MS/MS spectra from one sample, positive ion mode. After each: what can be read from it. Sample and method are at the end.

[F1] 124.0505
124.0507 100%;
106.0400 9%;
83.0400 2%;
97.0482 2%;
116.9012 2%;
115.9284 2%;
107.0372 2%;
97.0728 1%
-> Likely formula C5H5N3O ([M+H]+, ion C5H6N3O+). Eluted at 5.7 min.

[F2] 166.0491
166.0496 100% "precursor";
124.0517 69%;
120.0437 12% "C7H6NO+ (CH2O2 lost)";
84.0202 11%;
148.0452 10%;
128.9187 8%;
82.9224 7%;
149.0394 7%;
125.0321 6%;
140.9311 5%;
102.9401 5%;
142.9298 5%;
156.0258 5%;
124.0108 4%;
107.0194 3%
-> Ion formula probably C8H8NO3+. Confidence 0.63. Eluted at 5.8 min.

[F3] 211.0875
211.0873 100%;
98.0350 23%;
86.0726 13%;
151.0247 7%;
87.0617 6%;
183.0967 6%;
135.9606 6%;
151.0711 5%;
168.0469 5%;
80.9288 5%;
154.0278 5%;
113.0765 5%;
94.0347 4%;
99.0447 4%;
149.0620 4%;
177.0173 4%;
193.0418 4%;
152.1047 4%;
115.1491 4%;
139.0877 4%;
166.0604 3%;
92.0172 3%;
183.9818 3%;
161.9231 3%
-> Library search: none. No confident formula. Eluted at 6.0 min.

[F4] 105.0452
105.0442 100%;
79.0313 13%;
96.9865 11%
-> Ion formula C6H5N2+; adduct and structure open. A better scan would help confirm this. Eluted at 6.5 min.

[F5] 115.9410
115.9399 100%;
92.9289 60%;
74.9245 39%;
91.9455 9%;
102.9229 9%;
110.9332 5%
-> Likely inorganic or metal-containing ion. Confidence 0.80. Eluted at 7.0 min.

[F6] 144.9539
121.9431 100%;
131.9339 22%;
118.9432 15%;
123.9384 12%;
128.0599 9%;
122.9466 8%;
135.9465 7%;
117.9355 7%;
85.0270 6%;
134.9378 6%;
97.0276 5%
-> Likely inorganic or metal-containing ion. A better scan would help confirm this. Confidence 0.71. Eluted at 7.1 min.

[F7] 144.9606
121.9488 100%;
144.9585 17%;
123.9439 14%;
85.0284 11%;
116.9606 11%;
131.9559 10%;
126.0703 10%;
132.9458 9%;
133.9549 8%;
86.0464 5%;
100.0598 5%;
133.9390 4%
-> Likely inorganic or metal-containing ion. Confidence 0.80. Eluted at 7.7 min.

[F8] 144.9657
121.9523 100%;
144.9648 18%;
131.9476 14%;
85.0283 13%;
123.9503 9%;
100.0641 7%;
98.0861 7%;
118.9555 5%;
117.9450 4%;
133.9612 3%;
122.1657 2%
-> Likely inorganic or metal-containing ion. Confidence 0.80. Eluted at 8.2 min.

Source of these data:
Organism listed for the study: Escherichia coli
Instrument: maXis 4G
Preparation in this study: Culture supernatants from TSB overnight cultures at 37 C, solid-phase extraction (Oasis HLB, methanol elution); reverse-phase C18 UHPLC, positive-mode qTOF MS/MS (Bruker), 13 min gradient.
Run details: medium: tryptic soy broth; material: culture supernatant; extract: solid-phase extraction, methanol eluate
Study: AMG Bloom Attack
Keywords: bacteria, cultures, bloom
